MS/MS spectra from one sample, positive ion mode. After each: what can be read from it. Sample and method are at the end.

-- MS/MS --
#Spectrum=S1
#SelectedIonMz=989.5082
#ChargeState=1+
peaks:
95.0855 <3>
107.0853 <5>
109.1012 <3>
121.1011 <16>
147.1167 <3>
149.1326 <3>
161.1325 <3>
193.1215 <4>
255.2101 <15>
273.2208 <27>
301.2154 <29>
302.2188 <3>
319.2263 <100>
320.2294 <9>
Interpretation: Best ion formula, uncertain: C52H77O18+. This ion alone may not settle the call. (p = 0.81). RT 4.8 min.
Assigned peaks: 107.0853: C8H11+; 121.1011: C9H13+; 255.2101: C19H27+; 273.2208: C19H29O+; 301.2154: C20H29O2+; 319.2263: C20H31O3+

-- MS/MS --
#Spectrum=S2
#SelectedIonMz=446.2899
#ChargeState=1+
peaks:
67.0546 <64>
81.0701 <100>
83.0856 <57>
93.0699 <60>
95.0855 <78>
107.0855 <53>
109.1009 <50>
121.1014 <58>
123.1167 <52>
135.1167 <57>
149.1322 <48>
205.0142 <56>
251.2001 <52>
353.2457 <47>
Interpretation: Composition C26H40NO5+; not identified further. A better scan would help confirm this. (p = 0.97). RT 4.4 min.
Assigned peaks: 67.0546: C5H7+; 81.0701: C6H9+; 83.0856: C6H11+; 93.0699: C7H9+; 95.0855: C7H11+; 107.0855: C8H11+; 109.1009: C8H13+; 121.1014: C9H13+; 123.1167: C9H15+; 135.1167: C10H15+; 149.1322: C11H17+; 251.2001: C16H27O2+

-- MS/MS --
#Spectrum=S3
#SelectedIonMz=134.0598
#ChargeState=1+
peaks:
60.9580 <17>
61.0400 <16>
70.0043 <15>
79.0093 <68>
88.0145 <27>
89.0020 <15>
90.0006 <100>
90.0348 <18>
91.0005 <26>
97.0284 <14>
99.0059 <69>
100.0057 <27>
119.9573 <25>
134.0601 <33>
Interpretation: Best ion formula, uncertain: C8H8NO+. May be an in-source fragment. Much of the strong signal is not assigned to this ion. RT 6.5 min.

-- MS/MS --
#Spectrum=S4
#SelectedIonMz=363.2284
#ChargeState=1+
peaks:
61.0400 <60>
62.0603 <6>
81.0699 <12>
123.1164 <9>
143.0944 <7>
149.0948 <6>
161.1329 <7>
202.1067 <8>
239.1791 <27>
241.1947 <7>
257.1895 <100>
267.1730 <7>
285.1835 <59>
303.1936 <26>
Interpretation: By mass alone: 161.1329 C12H17+, 123.1164 C9H15+, 81.0699 C6H9+, 62.0603 C2H8NO+. RT 5.3 min.

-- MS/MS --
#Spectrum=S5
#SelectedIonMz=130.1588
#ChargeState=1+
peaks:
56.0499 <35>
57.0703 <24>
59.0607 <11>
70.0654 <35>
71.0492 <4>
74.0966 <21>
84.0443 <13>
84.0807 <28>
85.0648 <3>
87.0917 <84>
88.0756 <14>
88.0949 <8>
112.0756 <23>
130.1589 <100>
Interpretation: Composition C8H20N+; not identified further. RT 11.7 min.

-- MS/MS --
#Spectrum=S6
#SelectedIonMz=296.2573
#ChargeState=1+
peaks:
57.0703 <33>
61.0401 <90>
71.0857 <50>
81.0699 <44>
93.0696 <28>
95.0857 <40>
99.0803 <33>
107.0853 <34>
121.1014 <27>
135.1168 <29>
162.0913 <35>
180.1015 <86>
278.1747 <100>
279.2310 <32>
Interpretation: Ion C18H34NO2+, likely [M+NH4]+ of C18H30O2; structure open. (p = 0.72). RT 4.7 min.
Assigned peaks: 57.0703: C4H9+; 71.0857: C5H11+; 81.0699: C6H9+; 93.0696: C7H9+; 95.0857: C7H11+; 99.0803: C6H11O+; 107.0853: C8H11+; 121.1014: C9H13+; 135.1168: C10H15+; 279.2310: C18H31O2+ (NH3 lost)

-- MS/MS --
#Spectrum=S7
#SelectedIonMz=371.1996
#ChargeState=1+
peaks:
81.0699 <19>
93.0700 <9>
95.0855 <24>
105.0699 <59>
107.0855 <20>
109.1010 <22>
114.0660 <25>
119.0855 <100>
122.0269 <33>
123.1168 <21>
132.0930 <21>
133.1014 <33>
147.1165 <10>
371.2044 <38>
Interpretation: Best ion formula, uncertain: C18H31N2O4S+. This ion alone may not settle the call. (p = 0.57). RT 4.6 min.
Assigned peaks: 81.0699: C6H9+; 93.0700: C7H9+; 95.0855: C7H11+; 105.0699: C8H9+; 107.0855: C8H11+; 109.1010: C8H13+; 119.0855: C9H11+; 122.0269: C3H8NO2S+; 123.1168: C9H15+; 132.0930: C10H12+•; 133.1014: C10H13+; 147.1165: C11H15+

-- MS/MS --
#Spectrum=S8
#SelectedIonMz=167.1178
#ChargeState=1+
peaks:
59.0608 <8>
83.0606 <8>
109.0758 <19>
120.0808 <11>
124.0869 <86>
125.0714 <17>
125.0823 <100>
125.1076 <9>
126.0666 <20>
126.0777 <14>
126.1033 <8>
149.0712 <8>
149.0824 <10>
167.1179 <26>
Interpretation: Best ion formula, uncertain: C9H15N2O+. This ion alone may not settle the call. RT 9.5 min.

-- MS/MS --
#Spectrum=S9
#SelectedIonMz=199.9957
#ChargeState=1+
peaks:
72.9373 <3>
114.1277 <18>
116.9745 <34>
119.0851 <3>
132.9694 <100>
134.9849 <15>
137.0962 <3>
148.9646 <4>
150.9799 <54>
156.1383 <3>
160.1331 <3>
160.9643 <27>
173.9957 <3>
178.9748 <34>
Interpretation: Likely inorganic or metal-containing ion. (p = 0.80). RT 5.2 min.

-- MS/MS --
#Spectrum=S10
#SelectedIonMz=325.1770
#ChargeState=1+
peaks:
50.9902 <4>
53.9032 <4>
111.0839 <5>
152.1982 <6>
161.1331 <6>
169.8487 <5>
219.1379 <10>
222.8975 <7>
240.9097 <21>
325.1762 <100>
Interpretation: Best ion formula, uncertain: C19H26NaO3+. This ion alone may not settle the call. RT 5.3 min.

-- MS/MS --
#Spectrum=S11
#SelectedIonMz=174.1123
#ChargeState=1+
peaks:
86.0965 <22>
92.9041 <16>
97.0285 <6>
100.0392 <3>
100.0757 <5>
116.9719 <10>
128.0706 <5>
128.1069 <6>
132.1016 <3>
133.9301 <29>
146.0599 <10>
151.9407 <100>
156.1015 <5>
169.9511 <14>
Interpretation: Ion C8H16NO3+, likely [M+H]+ of C8H15NO3; structure open. Much of the strong signal is not assigned to this ion. RT 8.0 min.

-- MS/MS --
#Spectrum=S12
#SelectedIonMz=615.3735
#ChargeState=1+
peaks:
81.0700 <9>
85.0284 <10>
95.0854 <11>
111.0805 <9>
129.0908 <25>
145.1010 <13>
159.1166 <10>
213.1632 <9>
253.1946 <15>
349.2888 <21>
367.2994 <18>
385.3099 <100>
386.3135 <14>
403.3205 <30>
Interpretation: Ion C32H55O11+, likely [M+H]+ of C32H54O11; structure open. Likely class: Steroids and steroid derivatives. (p = 0.87). RT 4.5 min.
Assigned peaks: 81.0700: C6H9+; 85.0284: C4H5O2+; 95.0854: C7H11+; 111.0805: C7H11O+; 129.0908: C7H13O2+; 145.1010: C11H13+; 159.1166: C12H15+; 213.1632: C16H21+; 253.1946: C19H25+; 385.3099: C26H41O2+; 403.3205: C26H43O3+

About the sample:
Organism: Homo sapiens
Mass spectrometer: Q Exactive
Method: C18 RP-UHPLC, positive mode, Q Exactive
Material: urine
Title: IIN - Seed Urine Data
Keywords: Urine, Diabetes, Human
